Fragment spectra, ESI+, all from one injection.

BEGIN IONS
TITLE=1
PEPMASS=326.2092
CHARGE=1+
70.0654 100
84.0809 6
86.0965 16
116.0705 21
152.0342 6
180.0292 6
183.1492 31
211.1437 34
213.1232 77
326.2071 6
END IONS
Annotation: Tentatively Ile-Pro-Pro, CCC(C)C(N)C(=O)N1CCCC1C(=O)N1CCCC1C(=O)O or a related isomer (C16H27N3O4, [M+H]+). Confidence 0.55. RT = 74 s.
Structure candidates for C16H27N3O4 [M+H]+, most likely first: Ile-Pro-Pro, CCC(C)C(N)C(=O)N1CCCC1C(=O)N1CCCC1C(=O)O (0.55); Leu-Pro-Pro, CC(C)CC(N)C(=O)N1CCCC1C(=O)N1CCCC1C(=O)O (0.13); not listed (0.32)

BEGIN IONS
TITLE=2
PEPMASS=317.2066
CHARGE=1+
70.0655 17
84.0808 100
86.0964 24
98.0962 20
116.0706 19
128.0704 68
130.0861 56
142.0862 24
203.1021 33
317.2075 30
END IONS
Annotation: C15H29N2O5+; most likely C15H28N2O5 as [M+H]+. No structure assigned. Confidence 0.85. RT = 75 s

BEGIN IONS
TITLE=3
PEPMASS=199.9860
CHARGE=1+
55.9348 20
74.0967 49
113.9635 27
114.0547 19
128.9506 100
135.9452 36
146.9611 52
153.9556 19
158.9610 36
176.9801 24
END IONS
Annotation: Likely inorganic or metal-containing ion. Confidence 0.80. RT = 75 s

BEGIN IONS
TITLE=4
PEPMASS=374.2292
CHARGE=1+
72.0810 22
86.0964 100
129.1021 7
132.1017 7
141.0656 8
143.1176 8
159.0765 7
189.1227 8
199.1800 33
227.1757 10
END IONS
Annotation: Tentatively Ile-Ile-Glu, CCC(C)C(N)C(=O)NC(C(=O)NC(CCC(=O)O)C(=O)O)C(C)CC or a related isomer (C17H31N3O6, [M+H]+). Confidence 0.51. RT = 75 s.
Structure candidates for C17H31N3O6 [M+H]+, most likely first: Ile-Ile-Glu, CCC(C)C(N)C(=O)NC(C(=O)NC(CCC(=O)O)C(=O)O)C(C)CC (0.16); Leu-Leu-Glu, CC(C)CC(N)C(=O)NC(CC(C)C)C(=O)NC(CCC(=O)O)C(=O)O (0.10); Ile-Leu-Glu, CCC(C)C(N)C(=O)NC(CC(C)C)C(=O)NC(CCC(=O)O)C(=O)O (0.07); Leu-Ile-Glu, CCC(C)C(NC(=O)C(N)CC(C)C)C(=O)NC(CCC(=O)O)C(=O)O (0.05); not listed (0.62)

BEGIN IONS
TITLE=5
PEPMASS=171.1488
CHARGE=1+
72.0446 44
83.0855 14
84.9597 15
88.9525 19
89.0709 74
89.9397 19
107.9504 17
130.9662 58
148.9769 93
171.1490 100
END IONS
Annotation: Ion formula probably C9H19N2O+. Some main peaks are unassigned, so the spectrum may be mixed. RT = 75 s

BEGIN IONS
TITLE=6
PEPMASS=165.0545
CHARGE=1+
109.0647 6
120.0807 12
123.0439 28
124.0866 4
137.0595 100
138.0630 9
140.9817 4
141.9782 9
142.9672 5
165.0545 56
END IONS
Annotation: Mass differences fit CO to 137.0595, C2H2O to 123.0439. Formula candidates: C9H9O3+, score 0.93. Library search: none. RT = 76 s

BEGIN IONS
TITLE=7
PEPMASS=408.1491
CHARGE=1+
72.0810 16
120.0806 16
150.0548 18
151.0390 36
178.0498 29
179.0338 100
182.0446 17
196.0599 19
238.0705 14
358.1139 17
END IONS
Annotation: C16H26NO11+; most likely C16H25NO11 as [M+H]+. No structure assigned. Confidence 0.89. RT = 77 s.
Structure candidates for C16H25NO11 [M+H]+, most likely first: COC1(C(=O)O)CC(O)C(NC(C)=O)C(C(OC(C)=O)C(O)COC(C)=O)O1 (in silico) (0.08); COC1(C(=O)O)CC(OC(C)=O)C(NC(C)=O)C(C(O)C(O)COC(C)=O)O1 (0.04); not listed (0.88)

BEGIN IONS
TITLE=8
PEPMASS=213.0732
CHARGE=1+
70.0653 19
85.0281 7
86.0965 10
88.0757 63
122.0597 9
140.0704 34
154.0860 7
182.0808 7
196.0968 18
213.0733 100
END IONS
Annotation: Low-mass fragments fit 85.0281 C4H5O2+, 70.0653 C4H8N+. Often a marker: 70.0653 (proline immonium); isomers are possible. No confident formula. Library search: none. RT = 78 s

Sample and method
Species: Mus musculus
Acquired on: Q Exactive
Study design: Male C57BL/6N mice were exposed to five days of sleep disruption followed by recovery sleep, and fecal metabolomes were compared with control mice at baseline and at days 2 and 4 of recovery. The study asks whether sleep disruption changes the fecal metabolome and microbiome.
Method: C18 UHPLC, Q Exactive, positive mode
Strain: C57BL/6N
Material: feces
Dataset: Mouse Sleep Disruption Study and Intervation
Keywords: Sleep Disruption
Accession: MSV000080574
